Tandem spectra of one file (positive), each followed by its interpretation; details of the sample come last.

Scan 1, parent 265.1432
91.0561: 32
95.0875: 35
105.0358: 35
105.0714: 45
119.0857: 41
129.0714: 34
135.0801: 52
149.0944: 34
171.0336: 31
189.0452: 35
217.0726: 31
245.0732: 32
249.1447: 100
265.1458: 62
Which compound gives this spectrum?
Best ion formula, uncertain: C15H21O4+. Much of the strong signal is not assigned to this ion. Observed at 320 s.

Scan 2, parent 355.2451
93.0720: 13
95.0862: 18 "C7H11+"
107.0853: 17 "C8H11+"
109.1021: 13 "C8H13+"
119.0855: 12 "C9H11+"
121.1009: 16 "C9H13+"
133.1010: 15 "C10H13+"
135.1172: 20 "C10H15+"
147.1174: 16 "C11H15+"
149.1328: 13 "C11H17+"
161.1314: 16 "C12H17+"
245.0698: 20
353.2287: 100
355.2454: 70 "C20H35O5+ precursor"
Identity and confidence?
Best ion formula, uncertain: C20H35O5+. A better scan would help confirm this. Observed at 322 s.

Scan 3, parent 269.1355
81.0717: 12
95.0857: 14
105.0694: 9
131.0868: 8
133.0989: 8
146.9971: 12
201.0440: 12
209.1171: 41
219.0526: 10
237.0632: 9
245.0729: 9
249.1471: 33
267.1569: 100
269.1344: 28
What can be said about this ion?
Best ion formula, uncertain: C14H21O5+. A better scan would help confirm this. Much of the strong signal is not assigned to this ion. Observed at 324 s.

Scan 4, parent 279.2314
81.0706: 20 "C6H9+"
91.0557: 19 "C7H7+"
93.0713: 18 "C7H9+"
95.0859: 30 "C7H11+"
105.0699: 17 "C8H9+"
107.0871: 29 "C8H11+"
109.1023: 22 "C8H13+"
121.1010: 25 "C9H13+"
135.1166: 17 "C10H15+"
145.1025: 18 "C11H13+"
147.1164: 17 "C11H15+"
215.1195: 14
224.1258: 52
277.1767: 100
Best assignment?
Composition C18H31O2+; not identified further. A better scan would help confirm this. Observed at 325 s.

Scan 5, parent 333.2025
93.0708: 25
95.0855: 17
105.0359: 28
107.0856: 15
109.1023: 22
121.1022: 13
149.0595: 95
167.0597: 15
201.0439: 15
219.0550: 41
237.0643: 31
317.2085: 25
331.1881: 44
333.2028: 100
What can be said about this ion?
Best ion formula, uncertain: C20H29O4+. A better scan would help confirm this. Observed at 325 s.

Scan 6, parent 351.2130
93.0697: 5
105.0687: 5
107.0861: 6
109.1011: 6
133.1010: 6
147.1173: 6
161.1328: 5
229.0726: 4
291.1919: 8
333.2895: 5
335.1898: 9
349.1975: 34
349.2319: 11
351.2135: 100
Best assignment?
Best ion formula, uncertain: C20H31O5+. A better scan would help confirm this. Observed at 327 s.

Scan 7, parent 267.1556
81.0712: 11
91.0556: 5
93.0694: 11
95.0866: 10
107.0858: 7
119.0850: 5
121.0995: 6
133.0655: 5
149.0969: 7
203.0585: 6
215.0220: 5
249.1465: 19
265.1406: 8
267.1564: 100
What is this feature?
Mass differences fit H2O to 249.1465, C6H10O4 to 121.0995. By mass alone: 95.0866 C7H11+, 81.0712 C6H9+. Candidate ion formulas, none certain: C10H23N2O6+, score 0.20. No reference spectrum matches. Observed at 329 s.

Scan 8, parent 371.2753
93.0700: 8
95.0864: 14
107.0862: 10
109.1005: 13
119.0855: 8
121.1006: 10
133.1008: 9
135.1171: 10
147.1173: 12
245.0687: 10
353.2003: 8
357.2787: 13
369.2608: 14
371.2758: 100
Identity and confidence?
By mass alone: 95.0864 C7H11+. Candidate ion formulas, none certain: C28H35+, score 0.44. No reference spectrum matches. Observed at 331 s.

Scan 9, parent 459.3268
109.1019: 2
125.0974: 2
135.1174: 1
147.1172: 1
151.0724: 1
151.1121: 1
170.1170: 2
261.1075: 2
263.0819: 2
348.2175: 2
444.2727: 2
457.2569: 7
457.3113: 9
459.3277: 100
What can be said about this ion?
By mass alone: 109.1019 C8H13+. No formula scored well. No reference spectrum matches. Observed at 331 s.

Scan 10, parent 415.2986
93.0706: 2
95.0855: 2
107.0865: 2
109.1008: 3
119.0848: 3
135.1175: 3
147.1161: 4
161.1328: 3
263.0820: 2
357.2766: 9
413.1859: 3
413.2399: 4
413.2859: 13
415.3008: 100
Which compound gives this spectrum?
By mass alone: 107.0865 C8H11+, 93.0706 C7H9+. No formula scored well. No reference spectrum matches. Observed at 333 s.

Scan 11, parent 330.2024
81.0714: 11 "C6H9+"
93.0699: 6 "C7H9+"
95.0858: 7 "C7H11+"
105.0330: 10 "C7H5O+"
105.0695: 6 "C8H9+"
107.0853: 10 "C8H11+"
109.1008: 7 "C8H13+"
121.1004: 7 "C9H13+"
125.0966: 8 "C8H13O+"
133.1007: 9 "C10H13+"
135.1170: 5 "C10H15+"
149.0599: 37 "C9H9O2+"
151.1122: 7 "C10H15O+"
330.2037: 100 "C20H28NO3+ precursor"
Identity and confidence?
Best ion formula, uncertain: C20H28NO3+. Observed at 333 s.

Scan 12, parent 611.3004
125.0957: 2
180.1019: 2
197.0782: 3 "C8H14NaO4+"
211.0932: 6 "C9H16NaO4+"
227.1266: 3
401.2169: 2
423.1970: 18 "C20H32NaO8+"
424.1998: 4
437.2128: 10
438.2160: 3
608.3142: 2
608.3681: 2
609.3255: 5
611.3008: 100 "C29H48NaO12+ precursor"
Which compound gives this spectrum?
Best ion formula, uncertain: C29H48NaO12+. Observed at 334 s.

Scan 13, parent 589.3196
125.0961: 35 "C8H13O+"
153.0905: 16 "C9H13O2+"
157.0853: 23 "C8H13O3+"
171.1010: 25 "C9H15O3+"
189.1115: 39 "C9H17O4+"
213.1116: 36 "C11H17O4+"
227.1268: 100 "C12H19O4+"
383.2046: 43 "C20H31O7+"
397.2208: 28 "C21H33O7+"
401.2158: 56 "C20H33O8+"
415.2300: 29 "C21H35O8+"
553.2988: 17 "C29H45O10+ loss of 2 H2O"
571.3095: 19 "C29H47O11+ loss of H2O"
587.3474: 19
What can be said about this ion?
Best ion formula, uncertain: C29H49O12+. Observed at 335 s.

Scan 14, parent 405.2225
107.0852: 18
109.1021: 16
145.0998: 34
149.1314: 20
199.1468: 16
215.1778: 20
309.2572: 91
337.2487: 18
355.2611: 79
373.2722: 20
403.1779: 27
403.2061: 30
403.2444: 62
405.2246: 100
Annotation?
By mass alone: 109.1021 C8H13+. No formula scored well. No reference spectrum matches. Observed at 335 s.

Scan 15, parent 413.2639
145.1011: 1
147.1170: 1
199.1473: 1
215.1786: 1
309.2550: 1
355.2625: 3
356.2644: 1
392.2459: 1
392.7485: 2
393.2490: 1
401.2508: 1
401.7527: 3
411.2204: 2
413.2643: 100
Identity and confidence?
Composition C24H38NaO4+; not identified further. A better scan would help confirm this. Observed at 337 s.

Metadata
Species: Homo sapiens
MS platform: impact
Study design: Fecal metabolomics of children and adolescents with type 1 diabetes compared with healthy controls. Stool extracts were analysed by untargeted LC-MS/MS, with solvent, resuspension and no-injection blanks and standard mixes as controls.
Material: feces
Method: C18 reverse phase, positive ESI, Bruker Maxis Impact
Extract: methanol-water (1:1)
Clinical group: healthy
Study: SEED Grants - - Fecal
Tags: GNPS, SEED Grants, Metabolomics, Fecal
Accession: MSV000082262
